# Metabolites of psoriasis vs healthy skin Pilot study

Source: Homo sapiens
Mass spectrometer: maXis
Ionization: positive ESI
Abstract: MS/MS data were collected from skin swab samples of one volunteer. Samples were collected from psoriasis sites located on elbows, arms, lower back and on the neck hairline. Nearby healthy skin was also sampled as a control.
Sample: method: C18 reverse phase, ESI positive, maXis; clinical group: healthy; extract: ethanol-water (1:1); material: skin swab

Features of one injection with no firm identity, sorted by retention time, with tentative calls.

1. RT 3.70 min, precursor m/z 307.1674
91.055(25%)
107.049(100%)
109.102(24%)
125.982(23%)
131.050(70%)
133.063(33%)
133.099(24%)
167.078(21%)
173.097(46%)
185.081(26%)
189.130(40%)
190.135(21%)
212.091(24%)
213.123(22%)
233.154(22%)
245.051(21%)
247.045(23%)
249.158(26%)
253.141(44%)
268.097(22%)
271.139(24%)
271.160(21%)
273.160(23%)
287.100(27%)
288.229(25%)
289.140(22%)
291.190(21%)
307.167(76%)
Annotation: Low-mass fragments fit 107.049 C7H7O+, 91.055 C7H7+. Often a marker: 91.055 (benzyl or tropylium); isomers are possible.

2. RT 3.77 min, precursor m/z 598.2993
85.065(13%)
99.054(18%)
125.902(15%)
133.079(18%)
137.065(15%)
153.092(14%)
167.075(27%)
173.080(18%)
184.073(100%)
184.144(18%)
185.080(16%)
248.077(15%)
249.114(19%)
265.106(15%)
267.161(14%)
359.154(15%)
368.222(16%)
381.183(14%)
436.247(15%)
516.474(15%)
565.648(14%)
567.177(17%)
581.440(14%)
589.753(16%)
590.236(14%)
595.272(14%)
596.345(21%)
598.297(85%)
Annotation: Losses from the precursor: C6H10O5 to 436.247. Low-mass fragments fit 85.065 C5H9O+.

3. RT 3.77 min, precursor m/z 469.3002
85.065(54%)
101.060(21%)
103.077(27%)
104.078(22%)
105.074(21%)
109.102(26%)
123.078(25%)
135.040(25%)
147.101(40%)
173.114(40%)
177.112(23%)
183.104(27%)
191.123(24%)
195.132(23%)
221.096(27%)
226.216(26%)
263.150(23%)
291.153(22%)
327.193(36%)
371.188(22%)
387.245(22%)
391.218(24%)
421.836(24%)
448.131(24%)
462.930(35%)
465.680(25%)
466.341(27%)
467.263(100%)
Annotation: Best ion formula, uncertain: C22H45O10+. This scan alone may not settle the call. Much of the strong signal is not assigned to this ion.

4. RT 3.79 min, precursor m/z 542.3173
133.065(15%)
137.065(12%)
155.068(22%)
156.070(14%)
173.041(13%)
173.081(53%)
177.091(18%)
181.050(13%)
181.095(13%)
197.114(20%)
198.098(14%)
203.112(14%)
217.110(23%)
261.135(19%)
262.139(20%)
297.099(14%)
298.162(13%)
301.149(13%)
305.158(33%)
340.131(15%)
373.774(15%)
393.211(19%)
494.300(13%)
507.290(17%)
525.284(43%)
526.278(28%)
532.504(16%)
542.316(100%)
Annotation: Best ion formula, uncertain: C24H48NO12+.

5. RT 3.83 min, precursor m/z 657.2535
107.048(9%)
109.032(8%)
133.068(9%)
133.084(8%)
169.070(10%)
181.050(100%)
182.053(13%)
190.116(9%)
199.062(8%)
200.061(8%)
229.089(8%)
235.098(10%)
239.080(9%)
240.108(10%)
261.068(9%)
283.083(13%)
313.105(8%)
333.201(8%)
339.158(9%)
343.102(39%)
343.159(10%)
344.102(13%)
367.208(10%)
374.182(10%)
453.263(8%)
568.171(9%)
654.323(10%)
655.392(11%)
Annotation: Ranked ion formulas (unconfirmed): C37H36F3N4O2S+, score 0.09.

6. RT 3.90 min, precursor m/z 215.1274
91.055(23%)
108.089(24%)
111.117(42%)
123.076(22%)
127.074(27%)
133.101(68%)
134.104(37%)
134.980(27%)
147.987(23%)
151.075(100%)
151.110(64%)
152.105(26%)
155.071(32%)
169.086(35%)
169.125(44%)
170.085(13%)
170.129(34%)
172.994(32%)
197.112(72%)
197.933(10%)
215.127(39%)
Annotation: Losses from the precursor: C2H6O to 169.086, CH2O2 + H2O to 151.110. Low-mass fragments fit 170.129 C8H16N3O+, 155.071 C8H11O3+, 111.117 C8H15+.

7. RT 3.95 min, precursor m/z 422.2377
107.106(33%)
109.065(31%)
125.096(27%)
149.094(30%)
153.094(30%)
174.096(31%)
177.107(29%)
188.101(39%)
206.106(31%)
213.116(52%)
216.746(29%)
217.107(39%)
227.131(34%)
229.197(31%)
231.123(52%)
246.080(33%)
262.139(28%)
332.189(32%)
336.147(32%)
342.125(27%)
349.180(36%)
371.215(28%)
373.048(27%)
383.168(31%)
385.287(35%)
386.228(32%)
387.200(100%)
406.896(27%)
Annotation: Losses from the precursor: H2O + NH3 to 387.200. Low-mass fragments fit 109.065 C7H9O+.

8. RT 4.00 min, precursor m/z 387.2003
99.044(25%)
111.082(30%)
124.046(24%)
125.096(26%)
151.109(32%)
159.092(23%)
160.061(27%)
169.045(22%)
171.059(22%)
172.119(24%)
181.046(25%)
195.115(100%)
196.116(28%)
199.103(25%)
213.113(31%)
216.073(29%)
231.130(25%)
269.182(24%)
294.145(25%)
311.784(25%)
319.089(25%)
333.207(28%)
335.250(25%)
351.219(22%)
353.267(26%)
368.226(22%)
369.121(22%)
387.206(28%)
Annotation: Low-mass fragments fit 172.119 C6H14N5O+, 159.092 C10H11N2+, 99.044 C5H7O2+. Often a marker: 159.092 (tryptophan immonium); isomers are possible.

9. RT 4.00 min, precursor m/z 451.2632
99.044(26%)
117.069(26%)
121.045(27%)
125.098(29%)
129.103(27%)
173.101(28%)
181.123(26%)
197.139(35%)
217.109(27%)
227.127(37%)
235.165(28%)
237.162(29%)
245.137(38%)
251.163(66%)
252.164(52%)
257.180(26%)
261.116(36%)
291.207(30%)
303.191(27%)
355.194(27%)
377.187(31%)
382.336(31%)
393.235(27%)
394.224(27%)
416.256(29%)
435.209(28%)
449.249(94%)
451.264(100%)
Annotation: Low-mass fragments fit 129.103 C6H13N2O+, 99.044 C5H7O2+.

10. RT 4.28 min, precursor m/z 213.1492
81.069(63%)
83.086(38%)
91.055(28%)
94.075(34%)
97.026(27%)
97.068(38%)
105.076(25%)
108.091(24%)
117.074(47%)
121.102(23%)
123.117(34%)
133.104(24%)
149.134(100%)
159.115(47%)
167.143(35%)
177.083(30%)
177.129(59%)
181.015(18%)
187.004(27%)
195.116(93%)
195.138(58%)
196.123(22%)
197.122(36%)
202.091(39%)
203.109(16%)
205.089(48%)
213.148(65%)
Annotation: Ion formula C12H21O3+; adduct and structure open. Much of the strong signal is not assigned to this ion.

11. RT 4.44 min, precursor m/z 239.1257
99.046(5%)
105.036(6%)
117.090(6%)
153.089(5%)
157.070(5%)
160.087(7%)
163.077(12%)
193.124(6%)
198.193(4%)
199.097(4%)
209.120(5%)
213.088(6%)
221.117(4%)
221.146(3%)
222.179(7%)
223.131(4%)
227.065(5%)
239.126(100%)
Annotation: Ion formula C11H20NaO4+; adduct and structure open. This ion alone may not settle the call.

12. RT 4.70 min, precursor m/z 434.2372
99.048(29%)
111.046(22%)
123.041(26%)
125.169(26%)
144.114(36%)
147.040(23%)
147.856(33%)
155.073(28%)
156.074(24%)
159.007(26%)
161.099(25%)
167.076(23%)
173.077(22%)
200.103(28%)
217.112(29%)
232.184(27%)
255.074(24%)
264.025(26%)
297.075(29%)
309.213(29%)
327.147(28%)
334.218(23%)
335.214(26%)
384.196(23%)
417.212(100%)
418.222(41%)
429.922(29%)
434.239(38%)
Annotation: Best ion formula, uncertain: C20H36NO9+. This scan alone may not settle the call.

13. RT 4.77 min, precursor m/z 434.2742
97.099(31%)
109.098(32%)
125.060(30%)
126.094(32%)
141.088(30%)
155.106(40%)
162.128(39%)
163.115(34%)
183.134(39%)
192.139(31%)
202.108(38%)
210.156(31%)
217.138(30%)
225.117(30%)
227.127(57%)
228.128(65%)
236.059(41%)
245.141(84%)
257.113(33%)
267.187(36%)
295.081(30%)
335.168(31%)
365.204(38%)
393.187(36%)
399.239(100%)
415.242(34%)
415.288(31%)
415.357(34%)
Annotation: Best ion formula, uncertain: C21H40NO8+. This spectrum alone may not be enough to confirm it. Much of the strong signal is not assigned to this ion.

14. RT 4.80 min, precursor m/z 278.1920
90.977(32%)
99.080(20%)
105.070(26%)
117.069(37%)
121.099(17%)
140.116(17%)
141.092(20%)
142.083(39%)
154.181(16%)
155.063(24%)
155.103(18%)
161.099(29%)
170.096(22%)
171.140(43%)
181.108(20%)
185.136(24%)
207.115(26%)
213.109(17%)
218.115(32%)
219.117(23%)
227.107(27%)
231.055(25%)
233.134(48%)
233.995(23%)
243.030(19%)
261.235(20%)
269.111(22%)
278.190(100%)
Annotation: Best ion formula, uncertain: C20H24N+. This scan alone may not settle the call. Much of the strong signal is not assigned to this ion.

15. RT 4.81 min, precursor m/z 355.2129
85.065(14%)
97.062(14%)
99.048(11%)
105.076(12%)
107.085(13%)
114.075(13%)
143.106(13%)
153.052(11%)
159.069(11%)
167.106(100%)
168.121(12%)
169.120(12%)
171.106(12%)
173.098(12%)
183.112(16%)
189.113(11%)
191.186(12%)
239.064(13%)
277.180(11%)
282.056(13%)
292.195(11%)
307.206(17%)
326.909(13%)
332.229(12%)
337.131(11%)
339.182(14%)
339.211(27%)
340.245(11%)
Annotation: Low-mass fragments fit 143.106 C8H15O2+, 107.085 C8H11+, 85.065 C5H9O+.

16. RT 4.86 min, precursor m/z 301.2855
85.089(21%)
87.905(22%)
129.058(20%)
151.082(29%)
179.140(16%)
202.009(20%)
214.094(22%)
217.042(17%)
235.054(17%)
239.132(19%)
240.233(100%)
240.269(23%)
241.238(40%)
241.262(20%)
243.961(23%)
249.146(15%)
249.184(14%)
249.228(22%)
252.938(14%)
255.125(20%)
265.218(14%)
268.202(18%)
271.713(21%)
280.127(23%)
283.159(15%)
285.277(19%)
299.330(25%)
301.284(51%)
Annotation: Best ion formula, uncertain: C17H37N2O2+. Much of the strong signal is not assigned to this ion.

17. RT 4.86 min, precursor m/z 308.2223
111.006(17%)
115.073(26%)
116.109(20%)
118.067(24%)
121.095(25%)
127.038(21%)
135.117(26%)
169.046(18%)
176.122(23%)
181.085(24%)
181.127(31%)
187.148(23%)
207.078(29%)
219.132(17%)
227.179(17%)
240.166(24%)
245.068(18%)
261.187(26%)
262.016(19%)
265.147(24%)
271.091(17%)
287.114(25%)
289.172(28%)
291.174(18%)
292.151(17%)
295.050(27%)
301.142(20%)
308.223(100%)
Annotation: Best ion formula, uncertain: C18H30NO3+. Much of the strong signal is not assigned to this ion.

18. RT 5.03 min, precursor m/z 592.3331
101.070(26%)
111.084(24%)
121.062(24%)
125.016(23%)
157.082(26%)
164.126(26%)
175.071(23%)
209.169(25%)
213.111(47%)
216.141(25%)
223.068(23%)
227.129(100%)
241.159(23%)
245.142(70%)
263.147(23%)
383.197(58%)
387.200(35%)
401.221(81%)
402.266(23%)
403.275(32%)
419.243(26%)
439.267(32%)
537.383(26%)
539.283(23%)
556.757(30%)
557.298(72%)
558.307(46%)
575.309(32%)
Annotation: Low-mass fragments fit 101.070 C4H9N2O+. Ranked ion formulas (unconfirmed): C29H46N5O8+, score 0.08.

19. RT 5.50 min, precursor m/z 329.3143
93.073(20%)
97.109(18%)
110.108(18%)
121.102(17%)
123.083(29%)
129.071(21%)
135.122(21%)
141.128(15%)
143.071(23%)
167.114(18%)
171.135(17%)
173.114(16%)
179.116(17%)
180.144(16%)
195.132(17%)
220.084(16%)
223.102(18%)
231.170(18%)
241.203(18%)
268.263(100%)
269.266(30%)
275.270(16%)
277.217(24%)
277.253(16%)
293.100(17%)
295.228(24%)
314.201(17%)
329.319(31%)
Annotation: Low-mass fragments fit 121.102 C9H13+.
